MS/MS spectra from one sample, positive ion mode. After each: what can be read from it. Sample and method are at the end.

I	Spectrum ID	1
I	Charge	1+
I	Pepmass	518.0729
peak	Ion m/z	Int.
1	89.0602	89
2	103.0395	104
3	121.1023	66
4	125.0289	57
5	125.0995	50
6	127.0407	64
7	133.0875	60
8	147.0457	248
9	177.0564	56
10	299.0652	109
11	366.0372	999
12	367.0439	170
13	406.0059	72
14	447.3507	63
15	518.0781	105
Low-mass fragments fit 103.0395 C4H7O3+, 89.0602 C4H9O2+. Observed at 3.2 min.

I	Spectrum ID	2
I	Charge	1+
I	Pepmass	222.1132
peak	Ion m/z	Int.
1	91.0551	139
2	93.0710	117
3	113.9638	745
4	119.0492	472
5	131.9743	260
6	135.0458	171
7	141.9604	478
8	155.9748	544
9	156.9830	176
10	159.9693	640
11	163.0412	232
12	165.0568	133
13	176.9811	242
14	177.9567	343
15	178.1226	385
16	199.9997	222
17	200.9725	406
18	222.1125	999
The ion is C12H16NO3+. This scan alone may not settle the call. Some main peaks are unassigned, so the spectrum may be mixed. Observed at 3.2 min.

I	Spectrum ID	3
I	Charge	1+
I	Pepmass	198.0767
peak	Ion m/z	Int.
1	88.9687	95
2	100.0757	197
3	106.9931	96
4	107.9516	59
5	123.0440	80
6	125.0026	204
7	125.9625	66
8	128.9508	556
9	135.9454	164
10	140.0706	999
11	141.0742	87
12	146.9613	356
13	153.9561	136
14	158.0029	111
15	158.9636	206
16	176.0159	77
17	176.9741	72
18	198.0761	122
Ion formula probably C9H12NO4+. This spectrum alone may not be enough to confirm it. Some main peaks are unassigned, so the spectrum may be mixed. Observed at 3.3 min.

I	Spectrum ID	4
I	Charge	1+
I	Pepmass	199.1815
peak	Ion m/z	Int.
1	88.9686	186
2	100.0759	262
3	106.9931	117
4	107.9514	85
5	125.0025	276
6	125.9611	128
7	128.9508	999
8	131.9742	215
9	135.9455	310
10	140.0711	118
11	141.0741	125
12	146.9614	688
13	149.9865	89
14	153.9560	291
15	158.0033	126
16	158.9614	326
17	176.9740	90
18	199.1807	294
Ion formula probably C11H23N2O+. This spectrum alone may not be enough to confirm it. Some main peaks are unassigned, so the spectrum may be mixed. Observed at 3.3 min.

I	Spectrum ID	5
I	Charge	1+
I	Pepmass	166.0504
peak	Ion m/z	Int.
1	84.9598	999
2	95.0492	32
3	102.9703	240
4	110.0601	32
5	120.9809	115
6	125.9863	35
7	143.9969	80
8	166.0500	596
Probably not a sample metabolite as such: calcium adduct ion, CaC2H12N3O3+. Observed at 3.3 min.

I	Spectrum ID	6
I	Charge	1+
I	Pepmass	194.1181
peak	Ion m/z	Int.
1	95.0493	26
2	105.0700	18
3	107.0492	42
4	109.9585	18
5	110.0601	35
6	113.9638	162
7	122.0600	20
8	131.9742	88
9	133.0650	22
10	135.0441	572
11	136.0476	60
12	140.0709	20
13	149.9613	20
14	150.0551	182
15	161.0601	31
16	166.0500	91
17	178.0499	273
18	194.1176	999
C11H16NO2+; most likely C11H15NO2 as [M+H]+. No structure assigned. Observed at 3.3 min.
Assigned peaks: 95.0493: C6H7O+ (loss of C5H9NO); 107.0492: C7H7O+ (loss of C4H9NO); 110.0601: C6H8NO+ (loss of C5H8O); 135.0441: C8H7O2+ (loss of C3H9N); 150.0551: C8H8NO2+ (loss of C3H8); 194.1176: C11H16NO2+ (precursor)

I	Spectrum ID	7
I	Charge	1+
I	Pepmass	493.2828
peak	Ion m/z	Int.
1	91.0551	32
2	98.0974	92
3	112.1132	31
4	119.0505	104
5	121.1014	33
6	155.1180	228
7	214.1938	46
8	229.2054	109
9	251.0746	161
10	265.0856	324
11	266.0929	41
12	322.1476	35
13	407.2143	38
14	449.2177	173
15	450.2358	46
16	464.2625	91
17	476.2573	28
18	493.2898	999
Low-mass fragments fit 155.1180 C8H15N2O+, 121.1014 C9H13+, 91.0551 C7H7+. Observed at 3.3 min.

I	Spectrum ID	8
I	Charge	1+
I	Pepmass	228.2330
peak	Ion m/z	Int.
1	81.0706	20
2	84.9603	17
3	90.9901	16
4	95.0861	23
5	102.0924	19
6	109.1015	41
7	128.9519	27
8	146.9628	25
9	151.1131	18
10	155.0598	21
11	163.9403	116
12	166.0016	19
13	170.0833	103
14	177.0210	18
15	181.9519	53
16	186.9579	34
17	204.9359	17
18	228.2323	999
Ion formula probably C14H30NO+. Observed at 3.3 min.

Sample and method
Sample origin: Zea mays
Mass spectrometer: Q-Exactive
Preparation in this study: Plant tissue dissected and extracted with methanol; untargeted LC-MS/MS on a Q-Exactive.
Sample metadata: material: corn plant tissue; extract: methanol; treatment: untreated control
Dataset: Corn-Bacillus Interaction V
